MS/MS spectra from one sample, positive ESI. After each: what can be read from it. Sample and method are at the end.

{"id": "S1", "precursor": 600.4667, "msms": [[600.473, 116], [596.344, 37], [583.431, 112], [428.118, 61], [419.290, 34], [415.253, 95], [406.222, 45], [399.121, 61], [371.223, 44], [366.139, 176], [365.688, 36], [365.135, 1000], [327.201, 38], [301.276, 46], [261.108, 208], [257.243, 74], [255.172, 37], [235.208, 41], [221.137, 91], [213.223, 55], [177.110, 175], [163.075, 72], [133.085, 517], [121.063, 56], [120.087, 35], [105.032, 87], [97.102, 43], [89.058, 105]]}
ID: The ion is C30H66NO10+. Much of the strong signal is not assigned to this ion. Retention 426 s.

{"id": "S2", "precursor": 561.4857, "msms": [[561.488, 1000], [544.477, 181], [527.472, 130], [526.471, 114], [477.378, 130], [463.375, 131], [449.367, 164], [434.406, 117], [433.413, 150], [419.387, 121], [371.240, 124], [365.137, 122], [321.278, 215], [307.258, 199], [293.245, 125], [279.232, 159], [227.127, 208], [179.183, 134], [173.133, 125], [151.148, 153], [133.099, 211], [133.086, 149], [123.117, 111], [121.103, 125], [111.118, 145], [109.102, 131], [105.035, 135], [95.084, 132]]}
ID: The ion is C36H65O4+. Retention 429 s.

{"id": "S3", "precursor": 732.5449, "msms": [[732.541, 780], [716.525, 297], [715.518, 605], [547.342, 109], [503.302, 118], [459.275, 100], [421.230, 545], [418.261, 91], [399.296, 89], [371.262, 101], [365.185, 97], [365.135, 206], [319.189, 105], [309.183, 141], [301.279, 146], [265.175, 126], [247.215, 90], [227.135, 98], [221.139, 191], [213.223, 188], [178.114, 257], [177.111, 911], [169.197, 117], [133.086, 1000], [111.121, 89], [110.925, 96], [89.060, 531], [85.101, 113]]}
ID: Likely formula C36H74O13 ([M+NH4]+, ion C36H78NO13+). Retention 422 s.
Peaks:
  m/z 85.101 C6H13+
  m/z 89.060 C4H9O2+
  m/z 133.086 C6H13O3+
  m/z 177.111 C8H17O4+
  m/z 221.139 C10H21O5+
  m/z 309.183 C21H25O2+
  m/z 319.189 C19H27O4+
  m/z 371.262 C27H33N+•
  m/z 503.302 C22H47O12+
  m/z 715.518 C36H75O13+ (loss of NH3)
  m/z 732.541 precursor
Structure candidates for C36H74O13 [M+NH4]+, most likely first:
  CCCCCCCCCCCCOCCOCCOCCOCCOCCOCCOCCOCCOCCOCCOCCOCCO: 0.44
  none of these: 0.56

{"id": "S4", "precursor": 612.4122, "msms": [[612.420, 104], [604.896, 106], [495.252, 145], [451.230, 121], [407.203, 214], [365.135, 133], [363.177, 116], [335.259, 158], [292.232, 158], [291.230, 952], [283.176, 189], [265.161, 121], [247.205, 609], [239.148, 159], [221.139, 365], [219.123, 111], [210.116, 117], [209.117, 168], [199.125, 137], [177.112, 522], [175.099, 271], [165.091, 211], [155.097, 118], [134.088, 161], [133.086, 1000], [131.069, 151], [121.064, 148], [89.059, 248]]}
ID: Fragments with one fitting formula: 165.091 C10H13O2+, 133.086 C6H13O3+, 89.059 C4H9O2+. Possible markers: 133.086 (polyethylene glycol unit), 89.059 (polyethylene glycol unit). Retention 421 s.

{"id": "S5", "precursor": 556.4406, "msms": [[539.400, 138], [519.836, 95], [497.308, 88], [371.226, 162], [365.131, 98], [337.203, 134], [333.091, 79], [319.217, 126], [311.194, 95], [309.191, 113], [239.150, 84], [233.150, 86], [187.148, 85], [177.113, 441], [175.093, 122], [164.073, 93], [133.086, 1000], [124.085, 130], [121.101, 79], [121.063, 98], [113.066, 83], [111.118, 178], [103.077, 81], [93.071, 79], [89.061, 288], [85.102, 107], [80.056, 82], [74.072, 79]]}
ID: Likely formula C28H58O9 ([M+NH4]+, ion C28H62NO9+). Retention 432 s.

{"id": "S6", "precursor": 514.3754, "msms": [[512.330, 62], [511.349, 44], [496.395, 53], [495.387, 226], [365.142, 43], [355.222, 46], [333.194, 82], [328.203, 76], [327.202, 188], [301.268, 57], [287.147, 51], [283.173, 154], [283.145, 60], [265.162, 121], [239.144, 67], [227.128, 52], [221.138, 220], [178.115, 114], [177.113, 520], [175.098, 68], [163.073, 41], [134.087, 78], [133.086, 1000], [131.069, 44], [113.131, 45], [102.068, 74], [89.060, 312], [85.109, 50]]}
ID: Fragments with one fitting formula: 133.086 C6H13O3+, 89.060 C4H9O2+. Possible markers: 133.086 (polyethylene glycol unit), 89.060 (polyethylene glycol unit). Retention 435 s.

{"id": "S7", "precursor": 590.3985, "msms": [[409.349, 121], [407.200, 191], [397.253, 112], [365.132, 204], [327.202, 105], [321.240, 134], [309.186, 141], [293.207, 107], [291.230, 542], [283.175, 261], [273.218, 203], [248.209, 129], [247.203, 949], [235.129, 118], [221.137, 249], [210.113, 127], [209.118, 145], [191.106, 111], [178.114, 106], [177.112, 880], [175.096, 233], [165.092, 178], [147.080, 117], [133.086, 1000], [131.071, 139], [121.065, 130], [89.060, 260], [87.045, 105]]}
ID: Fragments with one fitting formula: 133.086 C6H13O3+, 131.071 C6H11O3+, 121.065 C8H9O+, 89.060 C4H9O2+. Possible markers: 133.086 (polyethylene glycol unit), 89.060 (polyethylene glycol unit). Retention 422 s.

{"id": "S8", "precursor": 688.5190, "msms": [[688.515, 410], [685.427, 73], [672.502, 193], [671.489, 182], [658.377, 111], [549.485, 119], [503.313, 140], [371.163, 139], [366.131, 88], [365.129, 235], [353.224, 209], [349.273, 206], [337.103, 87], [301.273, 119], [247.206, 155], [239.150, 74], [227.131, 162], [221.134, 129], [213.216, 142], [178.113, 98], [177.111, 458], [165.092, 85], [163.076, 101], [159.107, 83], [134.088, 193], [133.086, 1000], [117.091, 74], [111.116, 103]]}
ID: Likely formula C34H70O12 ([M+NH4]+, ion C34H74NO12+). Retention 422 s.

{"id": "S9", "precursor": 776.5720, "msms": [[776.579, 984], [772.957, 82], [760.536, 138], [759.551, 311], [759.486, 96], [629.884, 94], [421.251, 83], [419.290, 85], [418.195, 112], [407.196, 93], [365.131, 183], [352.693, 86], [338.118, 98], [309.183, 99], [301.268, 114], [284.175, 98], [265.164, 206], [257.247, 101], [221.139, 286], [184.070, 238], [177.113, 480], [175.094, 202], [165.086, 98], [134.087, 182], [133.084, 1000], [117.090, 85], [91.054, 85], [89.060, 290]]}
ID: Fragments with one fitting formula: 91.054 C7H7+, 89.060 C4H9O2+. Possible markers: 89.060 (polyethylene glycol unit). Retention 421 s.

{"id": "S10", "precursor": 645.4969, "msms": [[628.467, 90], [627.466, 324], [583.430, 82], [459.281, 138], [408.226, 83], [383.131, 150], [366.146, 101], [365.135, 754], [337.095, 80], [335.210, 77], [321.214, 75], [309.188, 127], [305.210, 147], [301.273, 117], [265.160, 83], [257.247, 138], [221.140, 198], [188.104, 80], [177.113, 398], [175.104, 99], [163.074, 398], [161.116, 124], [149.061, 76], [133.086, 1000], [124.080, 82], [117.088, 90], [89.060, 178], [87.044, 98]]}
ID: Fragments with one fitting formula: 133.086 C6H13O3+, 89.060 C4H9O2+, 87.044 C4H7O2+. Possible markers: 133.086 (polyethylene glycol unit), 89.060 (polyethylene glycol unit). Retention 428 s.

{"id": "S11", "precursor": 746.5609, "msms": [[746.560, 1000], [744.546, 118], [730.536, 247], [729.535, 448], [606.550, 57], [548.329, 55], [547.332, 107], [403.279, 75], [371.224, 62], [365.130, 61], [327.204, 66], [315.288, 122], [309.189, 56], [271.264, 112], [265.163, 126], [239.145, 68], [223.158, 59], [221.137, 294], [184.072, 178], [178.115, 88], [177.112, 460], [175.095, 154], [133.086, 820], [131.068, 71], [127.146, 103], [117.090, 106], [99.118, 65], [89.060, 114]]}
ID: Best ion formula, uncertain: C37H80NO13+. Retention 436 s.
Peaks:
  m/z 89.060 C4H9O2+
  m/z 117.090 C6H13O2+
  m/z 133.086 C6H13O3+
  m/z 177.112 C8H17O4+
  m/z 184.072 C9H12O4+•
  m/z 221.137 C10H21O5+
  m/z 265.163 C12H25O6+
  m/z 271.264 C17H35O2+
  m/z 309.189 C14H29O7+
  m/z 315.288 C19H39O3+
  m/z 547.332 C24H51O13+
  m/z 729.535 C37H77O13+ (loss of NH3)
  m/z 746.560 precursor
Structure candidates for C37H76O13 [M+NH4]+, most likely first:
  CCCCCCCCCCCCCOCCOCCOCCOCCOCCOCCOCCOCCOCCOCCOCCOCCO: 0.28
  CC(C)CCCCCCCCCCOCCOCCOCCOCCOCCOCCOCCOCCOCCOCCOCCOCCO: 0.04
  CCCCCCC(CCCCC)COCCOCCOCCOCCOCCOCCOCCOCCOCCOCCOCCOCCO: 0.03
  none of these: 0.65

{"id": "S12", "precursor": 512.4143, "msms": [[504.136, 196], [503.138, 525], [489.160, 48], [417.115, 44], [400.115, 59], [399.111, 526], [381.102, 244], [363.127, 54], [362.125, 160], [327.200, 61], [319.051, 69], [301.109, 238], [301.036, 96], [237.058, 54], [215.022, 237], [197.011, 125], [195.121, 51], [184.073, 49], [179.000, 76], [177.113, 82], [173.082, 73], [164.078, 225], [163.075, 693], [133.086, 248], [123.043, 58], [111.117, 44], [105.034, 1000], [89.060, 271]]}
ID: Best ion formula, uncertain: C26H58NO8+. Retention 429 s.

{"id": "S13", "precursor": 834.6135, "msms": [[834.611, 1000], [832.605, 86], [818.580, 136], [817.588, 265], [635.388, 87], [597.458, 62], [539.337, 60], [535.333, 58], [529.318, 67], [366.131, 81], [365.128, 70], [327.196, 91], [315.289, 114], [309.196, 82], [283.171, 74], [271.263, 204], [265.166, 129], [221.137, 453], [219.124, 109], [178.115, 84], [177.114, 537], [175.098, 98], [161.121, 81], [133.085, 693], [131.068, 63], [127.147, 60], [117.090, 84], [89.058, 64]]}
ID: Best ion formula, uncertain: C41H88NO15+. Retention 432 s.
Peaks:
  m/z 117.090 C6H13O2+
  m/z 127.147 C9H19+
  m/z 133.085 C6H13O3+
  m/z 175.098 C11H13NO+•
  m/z 177.114 C11H15NO+•
  m/z 219.124 C13H17NO2+•
  m/z 221.137 C10H21O5+
  m/z 265.166 C15H23NO3+•
  m/z 271.263 C17H35O2+
  m/z 315.289 C19H39O3+
  m/z 327.196 C21H27O3+
  m/z 365.128 C11H25O13+
  m/z 597.458 C31H65O10+
  m/z 817.588 C41H85O15+ (loss of NH3)
  m/z 818.580 C40H84NO15+ (loss of CH4)
  m/z 834.611 precursor

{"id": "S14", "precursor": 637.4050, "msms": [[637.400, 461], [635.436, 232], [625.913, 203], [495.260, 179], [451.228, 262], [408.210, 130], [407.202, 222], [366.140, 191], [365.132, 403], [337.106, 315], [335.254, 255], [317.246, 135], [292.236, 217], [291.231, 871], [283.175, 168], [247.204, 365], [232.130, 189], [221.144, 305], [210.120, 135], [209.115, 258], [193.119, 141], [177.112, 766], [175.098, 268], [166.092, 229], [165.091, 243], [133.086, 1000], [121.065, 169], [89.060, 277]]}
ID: Fragments with one fitting formula: 133.086 C6H13O3+, 121.065 C8H9O+, 89.060 C4H9O2+. Possible markers: 133.086 (polyethylene glycol unit), 89.060 (polyethylene glycol unit). Retention 421 s.

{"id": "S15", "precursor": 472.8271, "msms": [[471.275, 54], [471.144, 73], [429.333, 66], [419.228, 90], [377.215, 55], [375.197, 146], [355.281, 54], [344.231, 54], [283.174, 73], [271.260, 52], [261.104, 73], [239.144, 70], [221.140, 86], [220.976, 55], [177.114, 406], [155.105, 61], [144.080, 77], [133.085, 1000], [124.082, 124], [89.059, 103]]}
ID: Fragments with one fitting formula: 144.080 C10H10N+, 89.059 C4H9O2+. Retention 436 s.

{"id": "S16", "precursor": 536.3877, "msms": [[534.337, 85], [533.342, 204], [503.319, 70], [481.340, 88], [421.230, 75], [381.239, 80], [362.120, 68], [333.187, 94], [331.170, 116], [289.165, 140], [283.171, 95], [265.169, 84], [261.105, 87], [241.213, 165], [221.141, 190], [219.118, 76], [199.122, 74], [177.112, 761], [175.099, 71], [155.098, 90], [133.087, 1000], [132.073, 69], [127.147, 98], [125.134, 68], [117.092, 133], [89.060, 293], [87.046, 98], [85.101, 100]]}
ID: Fragments with one fitting formula: 89.060 C4H9O2+, 85.101 C6H13+. Possible markers: 89.060 (polyethylene glycol unit). Retention 433 s.

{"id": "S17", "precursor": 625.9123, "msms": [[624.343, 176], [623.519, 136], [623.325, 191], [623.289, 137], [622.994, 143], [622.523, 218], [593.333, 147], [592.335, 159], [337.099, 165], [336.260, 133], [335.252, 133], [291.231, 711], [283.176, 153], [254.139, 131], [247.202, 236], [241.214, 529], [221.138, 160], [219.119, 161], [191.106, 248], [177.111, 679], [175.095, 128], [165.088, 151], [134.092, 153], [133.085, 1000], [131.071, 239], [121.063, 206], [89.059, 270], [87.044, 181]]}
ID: Fragments with one fitting formula: 89.059 C4H9O2+, 87.044 C4H7O2+. Possible markers: 89.059 (polyethylene glycol unit). Retention 421 s.

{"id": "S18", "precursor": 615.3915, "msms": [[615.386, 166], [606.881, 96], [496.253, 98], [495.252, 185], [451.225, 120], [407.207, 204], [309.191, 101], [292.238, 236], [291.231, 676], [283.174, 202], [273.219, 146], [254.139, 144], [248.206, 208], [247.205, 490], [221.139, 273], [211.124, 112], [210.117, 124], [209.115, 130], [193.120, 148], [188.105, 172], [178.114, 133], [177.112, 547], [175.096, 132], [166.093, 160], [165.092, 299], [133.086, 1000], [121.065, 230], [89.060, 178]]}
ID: Fragments with one fitting formula: 133.086 C6H13O3+, 89.060 C4H9O2+. Possible markers: 133.086 (polyethylene glycol unit), 89.060 (polyethylene glycol unit). Retention 421 s.

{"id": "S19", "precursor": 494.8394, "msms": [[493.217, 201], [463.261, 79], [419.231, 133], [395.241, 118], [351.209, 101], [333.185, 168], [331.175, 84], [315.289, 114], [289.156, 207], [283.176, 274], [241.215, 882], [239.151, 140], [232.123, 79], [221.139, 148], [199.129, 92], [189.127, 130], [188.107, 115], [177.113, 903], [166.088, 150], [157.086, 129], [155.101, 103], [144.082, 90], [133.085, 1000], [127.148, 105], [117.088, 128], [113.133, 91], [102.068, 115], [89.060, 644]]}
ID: Fragments with one fitting formula: 157.086 C8H13O3+, 127.148 C9H19+, 113.133 C8H17+, 89.060 C4H9O2+. Possible markers: 89.060 (polyethylene glycol unit). Retention 434 s.

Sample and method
Organism or sample type: Homo sapiens
Mass spectrometer: maXis
Study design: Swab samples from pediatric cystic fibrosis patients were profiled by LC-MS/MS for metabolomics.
Clinical group: pediatric cystic fibrosis
Method: maXis LC-MS/MS
Study: Pediatric CF samples
Repository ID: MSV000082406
